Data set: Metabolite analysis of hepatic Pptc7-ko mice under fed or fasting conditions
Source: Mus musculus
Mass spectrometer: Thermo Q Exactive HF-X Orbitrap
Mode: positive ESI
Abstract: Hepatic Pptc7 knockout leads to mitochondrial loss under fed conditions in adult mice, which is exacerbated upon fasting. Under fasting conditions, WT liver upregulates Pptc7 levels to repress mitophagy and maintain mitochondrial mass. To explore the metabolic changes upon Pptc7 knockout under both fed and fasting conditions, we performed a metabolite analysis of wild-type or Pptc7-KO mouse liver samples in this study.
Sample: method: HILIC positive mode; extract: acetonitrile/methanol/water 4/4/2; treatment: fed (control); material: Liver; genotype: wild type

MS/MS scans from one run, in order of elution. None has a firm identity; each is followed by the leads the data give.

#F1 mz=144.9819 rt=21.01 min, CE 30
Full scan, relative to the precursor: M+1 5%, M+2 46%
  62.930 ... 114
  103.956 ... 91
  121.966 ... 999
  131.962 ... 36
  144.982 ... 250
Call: Reads as inorganic or metal-containing ion.

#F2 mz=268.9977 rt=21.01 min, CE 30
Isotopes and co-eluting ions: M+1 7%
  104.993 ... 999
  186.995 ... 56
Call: Reads as salt cluster ion (C6H9O6Na4+).

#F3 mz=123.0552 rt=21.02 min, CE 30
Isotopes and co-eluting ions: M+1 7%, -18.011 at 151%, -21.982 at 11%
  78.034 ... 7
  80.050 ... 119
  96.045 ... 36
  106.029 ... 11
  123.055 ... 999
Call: [M+H]+ of C6H6N2O; best candidate, uncertain: Nicotinamide, NC(=O)c1cccnc1.
Possible structures for C6H6N2O [M+H]+ (probability): Nicotinamide, NC(=O)c1cccnc1, p=0.65; something else, p=0.35
Peak assignments: 123.055 C6H7N2O+ precursor; 106.029 C6H4NO+ loss of NH3; 96.045 C5H6NO+ loss of HCN; 80.050 C5H6N+ loss of HNCO; 78.034 C5H4N+ loss of CH3NO

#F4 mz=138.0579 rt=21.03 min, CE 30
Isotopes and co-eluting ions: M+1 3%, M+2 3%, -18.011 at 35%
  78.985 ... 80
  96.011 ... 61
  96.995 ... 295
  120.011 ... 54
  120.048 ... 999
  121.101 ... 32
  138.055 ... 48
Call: Precursor loses H2O to 120.048. Ranked ion formulas (unconfirmed): C4H12NO2S+ 0.81. The first would be C4H11NO2S as [M+H]+. Under C4H12NO2S+: main product ions: 120.048 C4H10NOS+, 96.011 CH6NO2S+, 78.985 CH3O2S+.

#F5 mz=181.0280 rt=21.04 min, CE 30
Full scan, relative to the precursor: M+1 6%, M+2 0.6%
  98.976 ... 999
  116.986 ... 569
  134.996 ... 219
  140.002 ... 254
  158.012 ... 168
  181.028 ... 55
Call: Reads as calcium adduct ion (CaC6H9N2O2+).

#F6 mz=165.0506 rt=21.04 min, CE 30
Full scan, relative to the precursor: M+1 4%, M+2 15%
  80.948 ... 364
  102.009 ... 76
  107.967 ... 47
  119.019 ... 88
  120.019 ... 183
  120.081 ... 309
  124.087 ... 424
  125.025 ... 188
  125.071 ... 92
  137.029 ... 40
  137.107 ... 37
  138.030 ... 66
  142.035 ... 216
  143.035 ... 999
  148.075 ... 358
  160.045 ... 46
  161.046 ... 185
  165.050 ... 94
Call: Reads as magnesium adduct ion (MgC6H9N2O2+). A better scan would help confirm this.

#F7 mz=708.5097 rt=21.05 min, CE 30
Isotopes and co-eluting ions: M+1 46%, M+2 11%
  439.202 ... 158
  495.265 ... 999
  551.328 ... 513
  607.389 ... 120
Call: Ranked ion formulas (unconfirmed): C46H66N3O3+ 0.13.

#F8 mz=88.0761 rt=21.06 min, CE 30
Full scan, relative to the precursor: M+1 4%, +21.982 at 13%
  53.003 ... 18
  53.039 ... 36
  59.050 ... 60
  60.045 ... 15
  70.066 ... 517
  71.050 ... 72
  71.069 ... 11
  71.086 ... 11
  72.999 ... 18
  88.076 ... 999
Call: C4H10NO+; most likely C4H9NO as [M+H]+. No structure assigned.
Possible structures for C4H9NO [M+H]+ (probability): 3-aminobut-3-en-2-ol, C=C(N)C(C)O, p=0.12; 1-aminobut-3-en-1-ol, C=CCC(N)O, p=0.04; 2-methylazetidin-2-ol, CC1(O)CCN1, p=0.04; something else, p=0.80
Peak assignments: 88.076 C4H10NO+ precursor; 71.050 C4H7O+ loss of NH3; 70.066 C4H8N+ loss of H2O; 59.050 C3H7O+ loss of CH3N; 53.039 C4H5+ loss of H2O + NH3

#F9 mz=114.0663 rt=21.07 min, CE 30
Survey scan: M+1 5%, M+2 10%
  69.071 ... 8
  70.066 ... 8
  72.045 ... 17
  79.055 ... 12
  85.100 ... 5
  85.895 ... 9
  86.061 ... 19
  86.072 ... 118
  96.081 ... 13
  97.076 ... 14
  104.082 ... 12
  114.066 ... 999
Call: [M+H]+ of C4H7N3O; a weak lead is Creatinine, CN1CC(=O)NC1=N or something close to it. Class: Carboxylic acids and derivatives.
Possible structures (probability): Creatinine, CN1CC(=O)NC1=N as [M+H]+, p=0.38; Creatine, CN(CC(=O)O)C(=N)N as [M+H-H2O]+, p=0.07; something else, p=0.55
Peak assignments: 114.066 C4H8N3O+ precursor; 86.072 C3H8N3+ loss of CO; 72.045 C3H6NO+ loss of CH2N2

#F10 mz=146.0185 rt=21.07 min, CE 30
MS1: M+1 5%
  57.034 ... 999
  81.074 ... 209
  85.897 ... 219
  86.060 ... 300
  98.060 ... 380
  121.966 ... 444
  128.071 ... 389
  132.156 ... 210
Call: No confident match or formula.

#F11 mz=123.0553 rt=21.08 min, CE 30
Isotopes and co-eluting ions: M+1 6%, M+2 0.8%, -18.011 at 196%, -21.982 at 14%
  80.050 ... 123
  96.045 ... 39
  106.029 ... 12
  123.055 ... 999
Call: Likely Nicotinamide, NC(=O)c1cccnc1 (C6H6N2O, [M+H]+). Class: Pyridines and derivatives.
Possible structures for C6H6N2O [M+H]+ (probability): Nicotinamide, NC(=O)c1cccnc1, p=0.73; something else, p=0.27
Peak assignments: 123.055 C6H7N2O+ precursor; 106.029 C6H4NO+ loss of NH3; 96.045 C5H6NO+ loss of HCN; 80.050 C5H6N+ loss of HNCO

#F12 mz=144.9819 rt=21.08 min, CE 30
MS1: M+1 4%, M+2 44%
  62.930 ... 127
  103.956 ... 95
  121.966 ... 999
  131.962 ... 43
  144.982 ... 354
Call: Reads as inorganic or metal-containing ion.

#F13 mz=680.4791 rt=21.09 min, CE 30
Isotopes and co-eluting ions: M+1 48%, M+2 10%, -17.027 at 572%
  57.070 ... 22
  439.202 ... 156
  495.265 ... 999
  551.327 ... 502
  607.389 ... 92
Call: [M+NH4]+ of C42H63O4P; a weak lead is Tris(2,4-di-tert-butylphenyl)phosphate, CC(C)(C)c1ccc(OP(=O)(Oc2ccc(C(C)(C)C)cc2C(C)(C)C)Oc2ccc(C(C)(C)C)cc2C(C)(C)C)c(C(C)(C)C)c1 or something close to it. Class: Organic phosphoric acids and derivatives.
Possible structures for C42H63O4P [M+NH4]+ (probability): Tris(2,4-di-tert-butylphenyl)phosphate, CC(C)(C)c1ccc(OP(=O)(Oc2ccc(C(C)(C)C)cc2C(C)(C)C)Oc2ccc(C(C)(C)C)cc2C(C)(C)C)c(C(C)(C)C)c1, p=0.31; something else, p=0.69
Peak assignments: 551.327 C34H48O4P+; 495.265 C30H40O4P+

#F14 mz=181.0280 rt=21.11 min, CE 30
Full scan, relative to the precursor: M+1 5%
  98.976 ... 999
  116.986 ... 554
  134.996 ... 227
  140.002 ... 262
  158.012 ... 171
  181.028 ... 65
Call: Reads as calcium adduct ion (CaC6H9N2O2+).

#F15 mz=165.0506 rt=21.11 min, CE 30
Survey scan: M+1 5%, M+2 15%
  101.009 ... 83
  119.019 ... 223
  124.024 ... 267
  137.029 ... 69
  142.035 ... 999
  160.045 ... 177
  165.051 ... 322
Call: Reads as magnesium adduct ion (MgC6H9N2O2+).

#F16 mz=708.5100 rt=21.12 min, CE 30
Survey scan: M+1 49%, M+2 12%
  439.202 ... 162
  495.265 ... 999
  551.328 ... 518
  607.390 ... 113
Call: Ranked ion formulas (unconfirmed): C44H71NO4P+ 0.27.

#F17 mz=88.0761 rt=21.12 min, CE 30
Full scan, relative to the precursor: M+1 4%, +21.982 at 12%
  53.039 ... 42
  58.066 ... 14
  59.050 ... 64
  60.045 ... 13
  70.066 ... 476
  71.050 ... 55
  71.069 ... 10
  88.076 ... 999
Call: C4H10NO+; most likely C4H9NO as [M+H]+. No structure assigned.
Possible structures for C4H9NO [M+H]+ (probability): 3-aminobut-3-en-2-ol, C=C(N)C(C)O, p=0.12; 1-aminobut-3-en-1-ol, C=CCC(N)O, p=0.04; 2-methylazetidin-2-ol, CC1(O)CCN1, p=0.04; something else, p=0.80
Peak assignments: 88.076 C4H10NO+ precursor; 71.050 C4H7O+ loss of NH3; 70.066 C4H8N+ loss of H2O; 59.050 C3H7O+ loss of CH3N; 53.039 C4H5+ loss of H2O + NH3

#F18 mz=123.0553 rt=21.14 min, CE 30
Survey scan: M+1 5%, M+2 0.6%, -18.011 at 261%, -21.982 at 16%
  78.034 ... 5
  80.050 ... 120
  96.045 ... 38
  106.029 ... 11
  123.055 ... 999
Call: [M+H]+ of C6H6N2O; best candidate, uncertain: Nicotinamide, NC(=O)c1cccnc1. Class: Pyridines and derivatives.
Possible structures for C6H6N2O [M+H]+ (probability): Nicotinamide, NC(=O)c1cccnc1, p=0.65; something else, p=0.35
Peak assignments: 123.055 C6H7N2O+ precursor; 106.029 C6H4NO+ loss of NH3; 96.045 C5H6NO+ loss of HCN; 80.050 C5H6N+ loss of HNCO; 78.034 C5H4N+ loss of CH3NO

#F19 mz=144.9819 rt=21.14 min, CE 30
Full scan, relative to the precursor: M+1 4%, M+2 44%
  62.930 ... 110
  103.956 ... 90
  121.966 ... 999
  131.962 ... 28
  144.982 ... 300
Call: Reads as inorganic or metal-containing ion.

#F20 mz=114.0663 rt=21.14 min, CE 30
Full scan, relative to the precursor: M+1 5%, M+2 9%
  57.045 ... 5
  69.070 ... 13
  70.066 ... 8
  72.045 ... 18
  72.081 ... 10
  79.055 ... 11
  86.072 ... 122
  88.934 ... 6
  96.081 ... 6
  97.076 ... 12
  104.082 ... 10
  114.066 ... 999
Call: [M+H]+ of C4H7N3O; a weak lead is Creatinine, CN1CC(=O)NC1=N or something close to it. Class: Carboxylic acids and derivatives.
Possible structures (probability): Creatinine, CN1CC(=O)NC1=N as [M+H]+, p=0.38; Creatine, CN(CC(=O)O)C(=N)N as [M+H-H2O]+, p=0.07; something else, p=0.55
Peak assignments: 114.066 C4H8N3O+ precursor; 86.072 C3H8N3+ loss of CO; 72.045 C3H6NO+ loss of CH2N2; 57.045 C2H5N2+ loss of C2H3NO

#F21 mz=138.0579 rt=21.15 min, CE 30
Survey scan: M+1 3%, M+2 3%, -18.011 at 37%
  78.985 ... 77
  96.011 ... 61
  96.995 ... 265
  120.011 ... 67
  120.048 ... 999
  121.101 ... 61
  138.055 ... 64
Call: Precursor loses H2O to 120.048. Ranked ion formulas (unconfirmed): C4H12NO2S+ 0.82. The first would be C4H11NO2S as [M+H]+. Under C4H12NO2S+: fragments: 120.048 C4H10NOS+, 96.011 CH6NO2S+, 78.985 CH3O2S+.

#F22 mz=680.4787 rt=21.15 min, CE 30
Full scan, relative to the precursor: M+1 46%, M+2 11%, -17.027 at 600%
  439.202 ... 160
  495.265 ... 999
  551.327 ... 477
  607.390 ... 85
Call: [M+NH4]+ of C42H63O4P; a weak lead is Tris(2,4-di-tert-butylphenyl)phosphate, CC(C)(C)c1ccc(OP(=O)(Oc2ccc(C(C)(C)C)cc2C(C)(C)C)Oc2ccc(C(C)(C)C)cc2C(C)(C)C)c(C(C)(C)C)c1 or something close to it. Class: Organic phosphoric acids and derivatives.
Possible structures for C42H63O4P [M+NH4]+ (probability): Tris(2,4-di-tert-butylphenyl)phosphate, CC(C)(C)c1ccc(OP(=O)(Oc2ccc(C(C)(C)C)cc2C(C)(C)C)Oc2ccc(C(C)(C)C)cc2C(C)(C)C)c(C(C)(C)C)c1, p=0.32; something else, p=0.68
Peak assignments: 607.390 C38H56O4P+ loss of C4H11N; 551.327 C34H48O4P+; 495.265 C30H40O4P+; 439.202 C26H32O4P+

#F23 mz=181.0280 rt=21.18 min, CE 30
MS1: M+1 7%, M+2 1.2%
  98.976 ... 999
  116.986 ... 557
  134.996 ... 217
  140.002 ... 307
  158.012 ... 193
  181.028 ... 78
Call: Reads as calcium adduct ion (CaC6H9N2O2+).

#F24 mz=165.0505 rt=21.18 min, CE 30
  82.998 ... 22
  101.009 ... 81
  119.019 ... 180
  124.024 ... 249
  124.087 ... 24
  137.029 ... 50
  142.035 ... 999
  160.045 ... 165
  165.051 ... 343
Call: Reads as magnesium adduct ion (MgC6H9N2O2+).

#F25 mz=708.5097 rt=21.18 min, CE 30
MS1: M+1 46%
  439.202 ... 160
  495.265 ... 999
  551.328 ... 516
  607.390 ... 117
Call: Ranked ion formulas (unconfirmed): C44H71NO4P+ 0.16.
